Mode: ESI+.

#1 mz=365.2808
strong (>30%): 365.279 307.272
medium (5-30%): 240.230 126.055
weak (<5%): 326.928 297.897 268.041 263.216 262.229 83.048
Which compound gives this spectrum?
[M+Na]+ of C19H38N2O3: Lauramidopropyl betaine, CCCCCCCCCCCC(=O)NCCC[N+](C)(C)CC(=O)[O-], or an isomer much like it. This scan alone may not settle the call. Confidence 0.92. Elutes at 4.6 min.
Candidates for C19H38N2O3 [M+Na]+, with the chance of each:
  Lauramidopropyl betaine, CCCCCCCCCCCC(=O)NCCC[N+](C)(C)CC(=O)[O-]: 92%
  not listed: 8%
Assigned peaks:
  m/z 365.279 C19H38N2NaO3+ precursor
  m/z 240.230 C15H30NO+
  m/z 126.055 C6H8NO2+

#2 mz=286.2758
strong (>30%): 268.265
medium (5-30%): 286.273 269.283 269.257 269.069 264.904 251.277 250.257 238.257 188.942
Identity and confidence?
Likely formula C17H35NO2 ([M+H]+, ion C17H36NO2+). This scan alone may not settle the call. Confidence 0.76. Elutes at 5.2 min.
Assigned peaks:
  m/z 286.273 C17H36NO2+ precursor
  m/z 268.265 C17H34NO+

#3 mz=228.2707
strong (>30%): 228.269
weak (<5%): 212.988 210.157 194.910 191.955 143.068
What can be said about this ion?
Best ion formula, uncertain: C15H34N+. This scan alone may not settle the call. Elutes at 5.0 min.

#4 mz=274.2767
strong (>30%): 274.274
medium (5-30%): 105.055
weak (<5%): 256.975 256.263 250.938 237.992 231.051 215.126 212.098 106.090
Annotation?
Best ion formula, uncertain: C16H36NO2+. This scan alone may not settle the call. Elutes at 4.7 min.

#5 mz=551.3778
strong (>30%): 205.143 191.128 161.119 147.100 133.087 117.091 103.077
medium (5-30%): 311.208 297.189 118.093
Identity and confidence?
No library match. No confident formula. Low-mass fragments fit 103.077 C5H11O2+. Elutes at 5.3 min.

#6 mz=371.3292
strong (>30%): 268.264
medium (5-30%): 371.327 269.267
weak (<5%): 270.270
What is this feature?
Best ion formula, uncertain: C21H43N2O3+. Confidence 0.77. Elutes at 5.2 min.
Assigned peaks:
  m/z 371.327 C21H43N2O3+ precursor
  m/z 268.264 C17H34NO+

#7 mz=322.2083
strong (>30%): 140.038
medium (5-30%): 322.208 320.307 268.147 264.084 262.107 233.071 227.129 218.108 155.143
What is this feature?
Best ion formula, uncertain: C15H32NO4S+. This scan alone may not settle the call. Elutes at 4.9 min.

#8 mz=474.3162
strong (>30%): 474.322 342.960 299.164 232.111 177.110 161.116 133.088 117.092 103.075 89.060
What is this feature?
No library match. No confident formula. Low-mass fragments fit 89.060 C4H9O2+. Possible markers: 89.060 (polyethylene glycol unit). Elutes at 5.4 min.

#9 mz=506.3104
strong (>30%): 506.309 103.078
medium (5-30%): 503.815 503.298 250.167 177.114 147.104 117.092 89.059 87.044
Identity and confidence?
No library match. No confident formula. Low-mass fragments fit 89.059 C4H9O2+, 87.044 C4H7O2+. Possible markers: 89.059 (polyethylene glycol unit). Elutes at 4.9 min.

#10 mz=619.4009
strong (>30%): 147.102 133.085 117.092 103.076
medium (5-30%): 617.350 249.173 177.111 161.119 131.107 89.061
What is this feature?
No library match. No confident formula. Low-mass fragments fit 89.061 C4H9O2+. Possible markers: 89.061 (polyethylene glycol unit). Elutes at 5.3 min.

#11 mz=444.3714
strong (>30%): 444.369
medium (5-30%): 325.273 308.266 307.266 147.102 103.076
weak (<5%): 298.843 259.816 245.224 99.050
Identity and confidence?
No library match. No confident formula. Elutes at 5.1 min.

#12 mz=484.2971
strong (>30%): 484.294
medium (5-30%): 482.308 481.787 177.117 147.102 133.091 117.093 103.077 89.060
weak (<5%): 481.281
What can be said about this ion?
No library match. No confident formula. Low-mass fragments fit 103.077 C5H11O2+, 89.060 C4H9O2+. Possible markers: 89.060 (polyethylene glycol unit). Elutes at 4.8 min.

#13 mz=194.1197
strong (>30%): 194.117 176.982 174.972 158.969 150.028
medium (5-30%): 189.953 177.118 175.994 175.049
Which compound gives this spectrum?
Likely inorganic or metal-containing ion. Confidence 0.80. Elutes at 4.8 min.

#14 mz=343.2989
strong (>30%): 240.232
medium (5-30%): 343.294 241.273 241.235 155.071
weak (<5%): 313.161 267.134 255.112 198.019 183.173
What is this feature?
Composition C19H39N2O3+; not identified further. Likely class: Carboxylic acids and derivatives. This scan alone may not settle the call. Confidence 0.98. Elutes at 4.7 min.
Assigned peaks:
  m/z 343.294 C19H39N2O3+ precursor
  m/z 240.232 C15H30NO+
  m/z 183.173 C12H23O+
  m/z 155.071 C8H11O3+

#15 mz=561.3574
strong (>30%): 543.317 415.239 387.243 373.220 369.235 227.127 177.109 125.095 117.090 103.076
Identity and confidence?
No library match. Formula candidates: C31H49N2O7+ (86% of fragment height). Elutes at 4.9 min.

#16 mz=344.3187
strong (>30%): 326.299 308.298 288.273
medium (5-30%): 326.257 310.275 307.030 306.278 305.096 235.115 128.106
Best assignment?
Best ion formula, uncertain: C20H42NO3+. Elutes at 5.4 min.

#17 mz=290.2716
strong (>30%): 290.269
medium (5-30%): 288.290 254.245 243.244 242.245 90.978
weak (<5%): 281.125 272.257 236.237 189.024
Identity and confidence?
Best ion formula, uncertain: C16H36NO3+. This scan alone may not settle the call. Elutes at 4.7 min.

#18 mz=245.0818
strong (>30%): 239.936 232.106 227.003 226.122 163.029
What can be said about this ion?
Best ion formula, uncertain: C12H14NaO4+. This ion alone may not settle the call. Elutes at 4.7 min.

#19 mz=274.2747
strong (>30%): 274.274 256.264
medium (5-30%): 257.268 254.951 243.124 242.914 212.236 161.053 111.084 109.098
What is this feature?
Best ion formula, uncertain: C16H36NO2+. Elutes at 5.0 min.

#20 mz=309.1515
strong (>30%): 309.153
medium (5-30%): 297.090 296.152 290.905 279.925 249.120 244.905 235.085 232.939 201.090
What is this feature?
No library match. No confident formula. Elutes at 4.8 min.

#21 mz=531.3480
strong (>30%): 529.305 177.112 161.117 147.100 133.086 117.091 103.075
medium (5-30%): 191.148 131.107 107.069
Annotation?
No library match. Formula candidates: C27H51N2O6S+ (76% of fragment height). Low-mass fragments fit 107.069 C4H11O3+. Elutes at 5.3 min.

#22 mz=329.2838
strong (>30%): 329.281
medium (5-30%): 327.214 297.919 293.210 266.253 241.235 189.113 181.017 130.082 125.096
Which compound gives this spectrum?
Best ion formula, uncertain: C18H37N2O3+. This scan alone may not settle the call. Elutes at 4.6 min.

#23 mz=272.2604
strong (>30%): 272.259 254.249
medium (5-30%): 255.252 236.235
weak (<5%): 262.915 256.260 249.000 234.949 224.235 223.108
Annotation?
Likely formula C16H33NO2 ([M+H]+, ion C16H34NO2+). This scan alone may not settle the call. Confidence 0.91. Elutes at 4.9 min.
Assigned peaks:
  m/z 272.259 C16H34NO2+ precursor
  m/z 254.249 C16H32NO+
  m/z 236.235 C16H30N+

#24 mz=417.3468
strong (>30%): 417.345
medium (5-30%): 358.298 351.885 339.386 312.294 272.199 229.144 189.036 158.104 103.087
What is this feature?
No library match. Formula candidates: C26H45N2O2+ (36% of fragment height). Low-mass fragments fit 103.087 C4H11N2O+. Elutes at 4.6 min.

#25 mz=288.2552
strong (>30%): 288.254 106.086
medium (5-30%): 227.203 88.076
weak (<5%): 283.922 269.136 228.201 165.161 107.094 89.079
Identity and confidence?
Tentatively Lauryl diethanolamide, CCCCCCCCCCCC(=O)N(CCO)CCO or a related isomer (C16H33NO3, [M+H]+). This scan alone may not settle the call. Confidence 0.56. Elutes at 5.2 min.
Candidates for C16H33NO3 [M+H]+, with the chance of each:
  Lauryl diethanolamide, CCCCCCCCCCCC(=O)N(CCO)CCO: 31%
  not listed: 69%
Assigned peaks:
  m/z 288.254 C16H34NO3+ precursor
  m/z 227.203 C14H27O2+
  m/z 106.086 C4H12NO2+
  m/z 88.076 C4H10NO+

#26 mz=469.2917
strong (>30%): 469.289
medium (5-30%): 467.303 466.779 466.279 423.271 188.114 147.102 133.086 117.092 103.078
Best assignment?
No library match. No confident formula. Elutes at 5.1 min.

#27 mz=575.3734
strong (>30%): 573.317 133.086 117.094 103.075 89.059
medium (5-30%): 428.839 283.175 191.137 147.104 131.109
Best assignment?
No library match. No confident formula. Low-mass fragments fit 89.059 C4H9O2+. Possible markers: 89.059 (polyethylene glycol unit). Elutes at 5.3 min.

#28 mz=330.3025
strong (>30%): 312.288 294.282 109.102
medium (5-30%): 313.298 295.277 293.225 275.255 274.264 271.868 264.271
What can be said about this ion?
Best ion formula, uncertain: C19H40NO3+. Much of the strong signal is not assigned to this ion. Elutes at 5.0 min.

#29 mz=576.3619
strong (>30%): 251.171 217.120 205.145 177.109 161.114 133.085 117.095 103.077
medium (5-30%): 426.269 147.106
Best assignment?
Composition C25H54NO13+; not identified further. This scan alone may not settle the call. Elutes at 4.7 min.

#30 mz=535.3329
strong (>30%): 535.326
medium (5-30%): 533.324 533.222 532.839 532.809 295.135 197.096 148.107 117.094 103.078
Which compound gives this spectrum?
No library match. No confident formula. Elutes at 5.1 min.

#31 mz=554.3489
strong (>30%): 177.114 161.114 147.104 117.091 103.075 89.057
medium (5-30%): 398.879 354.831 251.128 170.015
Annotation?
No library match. No confident formula. Elutes at 4.7 min.

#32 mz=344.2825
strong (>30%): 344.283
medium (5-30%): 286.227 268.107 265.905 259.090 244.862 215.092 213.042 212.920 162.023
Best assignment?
Best ion formula, uncertain: C19H38NO4+. This scan alone may not settle the call. Elutes at 5.0 min.

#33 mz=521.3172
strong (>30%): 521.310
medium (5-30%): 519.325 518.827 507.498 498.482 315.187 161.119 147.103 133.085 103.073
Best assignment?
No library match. No confident formula. Elutes at 4.7 min.

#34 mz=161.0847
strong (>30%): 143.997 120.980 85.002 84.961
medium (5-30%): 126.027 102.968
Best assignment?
Reads as calcium adduct ion (CaC6H17O2+). Confidence 0.65. Elutes at 4.7 min.

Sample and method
Organism or sample type: Homo sapiens
MS platform: maXis
Method: C18 reverse phase, ESI positive, maXis
Extract: ethanol-water 1:1
Clinical group: healthy
Material: facial skin swab
Study: Shiseido skin samples
